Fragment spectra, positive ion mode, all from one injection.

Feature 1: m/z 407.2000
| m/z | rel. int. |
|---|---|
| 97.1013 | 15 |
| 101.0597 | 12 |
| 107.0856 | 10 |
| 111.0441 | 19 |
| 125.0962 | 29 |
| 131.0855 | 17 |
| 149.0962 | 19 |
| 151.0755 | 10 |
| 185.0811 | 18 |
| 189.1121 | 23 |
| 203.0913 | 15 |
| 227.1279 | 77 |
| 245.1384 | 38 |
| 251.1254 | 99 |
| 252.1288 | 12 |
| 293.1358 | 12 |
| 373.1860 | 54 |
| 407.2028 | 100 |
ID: Small ions: 131.0855 C10H11+, 107.0856 C8H11+, 97.1013 C7H13+. Retention time: 2.7 min.

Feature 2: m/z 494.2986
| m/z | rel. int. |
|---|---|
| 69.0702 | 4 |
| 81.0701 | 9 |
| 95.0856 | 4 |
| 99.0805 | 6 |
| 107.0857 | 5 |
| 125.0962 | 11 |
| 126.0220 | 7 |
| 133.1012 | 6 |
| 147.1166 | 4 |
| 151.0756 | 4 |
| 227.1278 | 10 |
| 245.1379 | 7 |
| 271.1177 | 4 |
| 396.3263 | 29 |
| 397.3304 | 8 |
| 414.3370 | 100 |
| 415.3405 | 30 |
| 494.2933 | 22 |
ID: Small ions: 133.1012 C10H13+, 107.0857 C8H11+, 81.0701 C6H9+. Retention time: 2.7 min.

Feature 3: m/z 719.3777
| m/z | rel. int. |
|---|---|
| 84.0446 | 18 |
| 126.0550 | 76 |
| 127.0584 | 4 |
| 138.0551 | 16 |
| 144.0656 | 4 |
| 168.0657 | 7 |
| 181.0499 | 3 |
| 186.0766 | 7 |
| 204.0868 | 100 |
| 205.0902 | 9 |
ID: Best ion formula, uncertain: C34H59N2O12S+. Retention time: 2.7 min.
Assigned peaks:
- 84.0446 C4H6NO+
- 126.0550 C6H8NO2+
- 138.0551 C7H8NO2+
- 168.0657 C8H10NO3+
- 186.0766 C8H12NO4+
- 204.0868 C8H14NO5+

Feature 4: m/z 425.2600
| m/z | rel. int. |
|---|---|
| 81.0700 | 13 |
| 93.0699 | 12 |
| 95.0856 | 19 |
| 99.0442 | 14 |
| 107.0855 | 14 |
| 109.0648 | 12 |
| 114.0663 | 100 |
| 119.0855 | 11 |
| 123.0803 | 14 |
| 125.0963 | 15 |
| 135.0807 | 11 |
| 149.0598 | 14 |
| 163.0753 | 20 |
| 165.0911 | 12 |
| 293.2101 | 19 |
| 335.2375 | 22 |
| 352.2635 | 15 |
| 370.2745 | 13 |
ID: Small ions: 135.0807 C9H11O+, 125.0963 C8H13O+, 119.0855 C9H11+, 107.0855 C8H11+, 99.0442 C5H7O2+, 95.0856 C7H11+, 93.0699 C7H9+, 81.0700 C6H9+. Retention time: 2.7 min.

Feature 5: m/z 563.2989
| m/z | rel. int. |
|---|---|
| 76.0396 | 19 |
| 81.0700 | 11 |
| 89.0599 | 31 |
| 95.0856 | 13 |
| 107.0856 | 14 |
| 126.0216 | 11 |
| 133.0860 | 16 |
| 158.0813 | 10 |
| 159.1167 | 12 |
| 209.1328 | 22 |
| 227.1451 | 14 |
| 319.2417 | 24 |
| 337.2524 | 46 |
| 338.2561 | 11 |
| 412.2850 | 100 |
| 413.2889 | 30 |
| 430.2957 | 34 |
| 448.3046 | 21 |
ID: C26H47N2O9S+; most likely C26H43NO9S as [M+NH4]+. No structure assigned. Class: Steroids and steroid derivatives. Retention time: 2.7 min.
Assigned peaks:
- 76.0396 C2H6NO2+
- 81.0700 C6H9+
- 89.0599 C4H9O2+
- 95.0856 C7H11+
- 107.0856 C8H11+
- 126.0216 C2H8NO3S+
- 133.0860 C6H13O3+
- 158.0813 C7H12NO3+
- 159.1167 C12H15+

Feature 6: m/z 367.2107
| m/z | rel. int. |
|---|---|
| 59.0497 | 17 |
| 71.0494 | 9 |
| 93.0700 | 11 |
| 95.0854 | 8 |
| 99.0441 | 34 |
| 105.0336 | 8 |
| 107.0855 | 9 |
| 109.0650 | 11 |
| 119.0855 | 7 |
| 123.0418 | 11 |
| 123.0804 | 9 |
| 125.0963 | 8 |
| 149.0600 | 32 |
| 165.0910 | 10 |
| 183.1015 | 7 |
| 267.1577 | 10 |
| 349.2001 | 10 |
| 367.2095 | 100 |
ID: C20H31O6+; most likely C20H30O6 as [M+H]+. No structure assigned. A better scan would help confirm this. Retention time: 2.7 min.
Assigned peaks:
- 59.0497 C3H7O+
- 71.0494 C4H7O+
- 93.0700 C7H9+
- 95.0854 C7H11+
- 99.0441 C5H7O2+
- 105.0336 C7H5O+
- 107.0855 C8H11+
- 109.0650 C7H9O+
- 119.0855 C9H11+
- 123.0804 C8H11O+
- 125.0963 C8H13O+
- 149.0600 C9H9O2+
- 165.0910 C10H13O2+
- 183.1015 C10H15O3+
- 349.2001 C20H29O5+
- 367.2095 precursor

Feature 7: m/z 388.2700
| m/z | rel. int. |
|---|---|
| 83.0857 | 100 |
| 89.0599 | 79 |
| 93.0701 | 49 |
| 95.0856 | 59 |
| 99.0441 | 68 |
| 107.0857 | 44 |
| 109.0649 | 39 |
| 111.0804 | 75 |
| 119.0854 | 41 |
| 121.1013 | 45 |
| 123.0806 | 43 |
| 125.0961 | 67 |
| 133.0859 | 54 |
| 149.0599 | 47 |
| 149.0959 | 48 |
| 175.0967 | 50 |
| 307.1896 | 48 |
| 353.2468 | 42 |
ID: Best ion formula, uncertain: C20H38NO6+. Another ion of the same compound would help confirm this. Retention time: 2.7 min.
Assigned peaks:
- 83.0857 C6H11+
- 89.0599 C4H9O2+
- 93.0701 C7H9+
- 95.0856 C7H11+
- 99.0441 C5H7O2+
- 107.0857 C8H11+
- 109.0649 C7H9O+
- 111.0804 C7H11O+
- 119.0854 C9H11+
- 121.1013 C9H13+
- 123.0806 C8H11O+
- 125.0961 C8H13O+
- 133.0859 C6H13O3+
- 149.0599 C9H9O2+
- 149.0959 C10H13O+
- 175.0967 C8H15O4+
- 307.1896 C18H27O4+

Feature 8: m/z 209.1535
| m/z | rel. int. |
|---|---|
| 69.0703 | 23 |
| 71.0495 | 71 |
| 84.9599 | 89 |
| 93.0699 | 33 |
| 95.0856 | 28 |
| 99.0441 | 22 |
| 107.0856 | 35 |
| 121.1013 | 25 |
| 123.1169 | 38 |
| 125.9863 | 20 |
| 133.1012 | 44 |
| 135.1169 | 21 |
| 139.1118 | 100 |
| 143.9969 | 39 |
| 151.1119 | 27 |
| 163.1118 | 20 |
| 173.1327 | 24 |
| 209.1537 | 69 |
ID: C13H21O2+; most likely C13H20O2 as [M+H]+. No structure assigned. Retention time: 2.7 min.
Assigned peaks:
- 69.0703 C5H9+
- 71.0495 C4H7O+
- 93.0699 C7H9+
- 95.0856 C7H11+
- 99.0441 C5H7O2+
- 107.0856 C8H11+
- 121.1013 C9H13+
- 123.1169 C9H15+
- 133.1012 C10H13+
- 135.1169 C10H15+
- 139.1118 C9H15O+
- 151.1119 C10H15O+
- 163.1118 C11H15O+
- 173.1327 C13H17+
- 209.1537 precursor

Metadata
Species: Homo sapiens
Instrument: Q Exactive
Time: day 2
Method: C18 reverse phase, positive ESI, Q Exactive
Extract: ethanol-water (9:1)
Material: feces
Repository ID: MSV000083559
